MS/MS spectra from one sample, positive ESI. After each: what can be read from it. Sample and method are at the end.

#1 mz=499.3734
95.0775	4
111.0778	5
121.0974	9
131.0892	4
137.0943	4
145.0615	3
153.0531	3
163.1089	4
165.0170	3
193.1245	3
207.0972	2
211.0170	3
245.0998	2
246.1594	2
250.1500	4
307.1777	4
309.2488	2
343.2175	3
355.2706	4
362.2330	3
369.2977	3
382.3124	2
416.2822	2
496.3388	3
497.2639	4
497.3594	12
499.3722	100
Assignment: Best ion formula, uncertain: C30H52NaO4+. Eluted at 9.3 min.

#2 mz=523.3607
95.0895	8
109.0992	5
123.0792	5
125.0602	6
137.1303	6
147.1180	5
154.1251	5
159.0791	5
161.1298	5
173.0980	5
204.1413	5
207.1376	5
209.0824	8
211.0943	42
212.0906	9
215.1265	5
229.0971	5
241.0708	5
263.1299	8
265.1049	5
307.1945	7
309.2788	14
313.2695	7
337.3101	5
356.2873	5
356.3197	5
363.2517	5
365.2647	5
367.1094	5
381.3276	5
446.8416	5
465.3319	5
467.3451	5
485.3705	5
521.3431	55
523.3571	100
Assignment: Best ion formula, uncertain: C28H52NaO7+. This scan alone may not settle the call. Eluted at 9.0 min.

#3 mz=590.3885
121.0266	2
137.1047	1
139.0371	2
165.0168	4
167.0342	5	C8H7O4+
183.0290	9	C8H7O5+
193.0056	1
211.0226	9	C9H7O6+
229.0351	2
239.0161	10
240.0198	1
257.0279	100	C10H9O8+
258.0316	11
259.0284	2
275.0393	4
283.2595	1
313.0913	4
314.0988	1
369.1596	2
Assignment: Best ion formula, uncertain: C30H56NO10+. Eluted at 9.2 min.

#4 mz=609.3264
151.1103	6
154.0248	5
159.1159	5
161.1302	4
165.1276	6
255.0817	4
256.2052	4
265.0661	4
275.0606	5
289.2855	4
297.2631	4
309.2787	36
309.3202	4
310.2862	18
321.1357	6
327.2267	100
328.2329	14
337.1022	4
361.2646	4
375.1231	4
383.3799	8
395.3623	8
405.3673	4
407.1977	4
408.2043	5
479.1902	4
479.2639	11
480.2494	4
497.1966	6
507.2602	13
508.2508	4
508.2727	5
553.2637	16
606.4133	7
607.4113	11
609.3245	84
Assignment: Neutral losses: C4H8 to 553.2637. Small ions: 165.1276 C11H17O+, 159.1159 C12H15+. Eluted at 9.0 min.

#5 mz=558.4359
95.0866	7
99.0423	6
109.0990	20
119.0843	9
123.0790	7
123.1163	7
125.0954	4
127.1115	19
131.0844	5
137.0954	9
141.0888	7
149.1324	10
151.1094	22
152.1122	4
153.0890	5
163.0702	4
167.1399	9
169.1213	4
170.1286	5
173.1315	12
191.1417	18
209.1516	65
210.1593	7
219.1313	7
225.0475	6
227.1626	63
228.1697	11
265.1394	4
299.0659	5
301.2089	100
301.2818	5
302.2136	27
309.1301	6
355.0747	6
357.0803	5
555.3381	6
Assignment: Best ion formula, uncertain: C31H60NO7+. This scan alone may not settle the call. Eluted at 8.9 min.

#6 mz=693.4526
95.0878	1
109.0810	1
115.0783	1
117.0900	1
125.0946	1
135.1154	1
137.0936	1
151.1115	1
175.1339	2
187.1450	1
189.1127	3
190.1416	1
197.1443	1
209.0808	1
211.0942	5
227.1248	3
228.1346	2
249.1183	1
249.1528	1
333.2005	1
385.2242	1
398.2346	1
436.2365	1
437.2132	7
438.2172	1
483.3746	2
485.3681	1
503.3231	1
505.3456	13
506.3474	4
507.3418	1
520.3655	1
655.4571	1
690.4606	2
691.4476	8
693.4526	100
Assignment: The ion is C37H66NaO10+. This scan alone may not settle the call. Eluted at 9.6 min.

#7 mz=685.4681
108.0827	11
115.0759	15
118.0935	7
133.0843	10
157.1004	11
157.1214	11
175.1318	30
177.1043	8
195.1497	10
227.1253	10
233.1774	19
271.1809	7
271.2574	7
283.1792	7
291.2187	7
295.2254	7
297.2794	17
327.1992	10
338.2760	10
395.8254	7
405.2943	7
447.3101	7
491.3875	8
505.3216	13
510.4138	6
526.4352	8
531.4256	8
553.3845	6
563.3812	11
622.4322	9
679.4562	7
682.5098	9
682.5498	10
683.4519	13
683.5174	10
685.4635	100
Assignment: Small ions: 157.1004 C12H13+. Eluted at 9.1 min.

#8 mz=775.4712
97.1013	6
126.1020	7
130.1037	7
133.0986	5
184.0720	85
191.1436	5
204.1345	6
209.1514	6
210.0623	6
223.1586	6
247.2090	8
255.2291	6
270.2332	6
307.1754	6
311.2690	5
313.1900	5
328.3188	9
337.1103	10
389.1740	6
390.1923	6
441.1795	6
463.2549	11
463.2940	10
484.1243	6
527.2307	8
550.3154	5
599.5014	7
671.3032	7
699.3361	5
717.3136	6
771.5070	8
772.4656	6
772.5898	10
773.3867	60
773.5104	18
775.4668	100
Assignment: Small ions: 126.1020 C6H12N3+, 97.1013 C7H13+. Eluted at 9.3 min.

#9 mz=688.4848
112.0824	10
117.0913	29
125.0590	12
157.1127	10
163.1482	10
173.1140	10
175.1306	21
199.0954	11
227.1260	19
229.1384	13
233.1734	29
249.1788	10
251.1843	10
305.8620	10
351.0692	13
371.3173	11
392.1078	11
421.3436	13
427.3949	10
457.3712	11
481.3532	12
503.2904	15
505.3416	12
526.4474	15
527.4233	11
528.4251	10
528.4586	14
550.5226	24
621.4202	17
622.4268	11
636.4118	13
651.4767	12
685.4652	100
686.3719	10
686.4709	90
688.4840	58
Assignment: Small ions: 163.1482 C12H19+, 117.0913 C6H13O2+. Eluted at 9.1 min.

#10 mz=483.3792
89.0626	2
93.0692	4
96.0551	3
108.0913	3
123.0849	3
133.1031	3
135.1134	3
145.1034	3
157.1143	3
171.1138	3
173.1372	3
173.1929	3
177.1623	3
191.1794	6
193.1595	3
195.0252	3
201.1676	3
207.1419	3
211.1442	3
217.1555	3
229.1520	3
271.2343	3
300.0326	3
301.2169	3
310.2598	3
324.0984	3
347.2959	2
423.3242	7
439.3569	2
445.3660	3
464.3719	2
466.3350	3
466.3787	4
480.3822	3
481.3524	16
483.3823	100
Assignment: Best ion formula, uncertain: C30H52NaO3+. This scan alone may not settle the call. Eluted at 9.0 min.

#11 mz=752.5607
117.0909	60	C6H13O2+
118.0943	9
157.1215	15	C9H17O2+
166.1240	9
175.1321	100	C9H19O3+
186.1212	23
215.1436	11
233.1753	58	C12H25O4+
234.1805	13
244.1633	9
273.1818	15
289.1972	10
291.2149	34
302.2095	9	C19H28NO2+
309.2243	11
315.2823	8
331.2264	10	C21H31O3+
337.1042	8
349.2707	13
389.2660	11	C24H37O4+
445.2842	11
447.2882	24	C26H42NO3P+•
465.3450	18
483.3503	11
503.3163	9
505.3329	16
563.3811	15
616.4643	9
621.4202	20
674.5141	15
679.4642	12	C39H68O7P+ loss of C4H11N
715.4373	19
732.5449	9
749.5179	8
750.4880	10
752.5606	16	precursor
Assignment: Best ion formula, uncertain: C43H79NO7P+. This scan alone may not settle the call. Eluted at 9.6 min.

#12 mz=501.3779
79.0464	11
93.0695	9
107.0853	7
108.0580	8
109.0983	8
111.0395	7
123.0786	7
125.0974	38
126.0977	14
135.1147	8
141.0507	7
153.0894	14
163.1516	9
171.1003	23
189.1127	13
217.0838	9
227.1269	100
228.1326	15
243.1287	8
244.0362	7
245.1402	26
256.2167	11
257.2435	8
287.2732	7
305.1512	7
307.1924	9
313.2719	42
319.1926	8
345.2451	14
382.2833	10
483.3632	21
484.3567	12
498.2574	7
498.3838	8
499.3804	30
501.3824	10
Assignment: The ion is C28H53O7+. Another ion of the same compound would help confirm this. Eluted at 9.1 min.

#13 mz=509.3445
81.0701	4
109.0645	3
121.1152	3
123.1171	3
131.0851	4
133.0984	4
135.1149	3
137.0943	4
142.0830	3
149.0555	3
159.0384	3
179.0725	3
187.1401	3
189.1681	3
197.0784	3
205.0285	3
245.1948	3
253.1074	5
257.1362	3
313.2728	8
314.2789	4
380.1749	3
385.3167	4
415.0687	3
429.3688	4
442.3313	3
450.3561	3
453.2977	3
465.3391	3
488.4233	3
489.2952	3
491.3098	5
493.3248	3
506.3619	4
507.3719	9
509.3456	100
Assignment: Best ion formula, uncertain: C27H50NaO7+. Another ion of the same compound would help confirm this. Eluted at 8.9 min.

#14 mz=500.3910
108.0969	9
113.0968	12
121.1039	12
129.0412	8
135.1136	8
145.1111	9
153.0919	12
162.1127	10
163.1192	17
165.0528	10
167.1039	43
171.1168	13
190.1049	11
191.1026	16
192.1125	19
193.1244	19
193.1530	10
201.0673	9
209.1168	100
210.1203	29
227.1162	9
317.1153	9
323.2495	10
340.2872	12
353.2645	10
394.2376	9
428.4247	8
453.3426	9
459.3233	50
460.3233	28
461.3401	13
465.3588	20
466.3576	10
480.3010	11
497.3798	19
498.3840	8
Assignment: Best ion formula, uncertain: C28H54NO6+. This scan alone may not settle the call. Eluted at 9.4 min.

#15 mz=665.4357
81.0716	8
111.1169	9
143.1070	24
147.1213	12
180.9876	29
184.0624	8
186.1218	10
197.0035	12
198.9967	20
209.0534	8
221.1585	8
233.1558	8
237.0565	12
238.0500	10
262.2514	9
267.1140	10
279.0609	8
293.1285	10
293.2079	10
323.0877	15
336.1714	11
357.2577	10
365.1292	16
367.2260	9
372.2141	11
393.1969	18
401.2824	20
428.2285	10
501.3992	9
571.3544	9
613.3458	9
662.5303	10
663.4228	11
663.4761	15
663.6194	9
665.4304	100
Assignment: Small ions: 143.1070 C8H15O2+, 111.1169 C8H15+. Eluted at 9.4 min.

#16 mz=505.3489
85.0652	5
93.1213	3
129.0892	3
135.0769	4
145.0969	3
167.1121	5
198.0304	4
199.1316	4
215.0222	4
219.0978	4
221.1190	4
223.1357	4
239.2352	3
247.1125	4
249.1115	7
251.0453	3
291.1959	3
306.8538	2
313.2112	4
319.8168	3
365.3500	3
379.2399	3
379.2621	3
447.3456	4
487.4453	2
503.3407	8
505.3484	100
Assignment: Best ion formula, uncertain: C28H50NaO6+. This scan alone may not settle the call. Eluted at 9.4 min.

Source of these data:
Species: Homo sapiens
Acquired on: maXis
Study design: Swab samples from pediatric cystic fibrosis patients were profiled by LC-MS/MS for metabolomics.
Method: maXis LC-MS/MS
Clinical group: pediatric cystic fibrosis
Dataset: Pediatric CF samples
Accession: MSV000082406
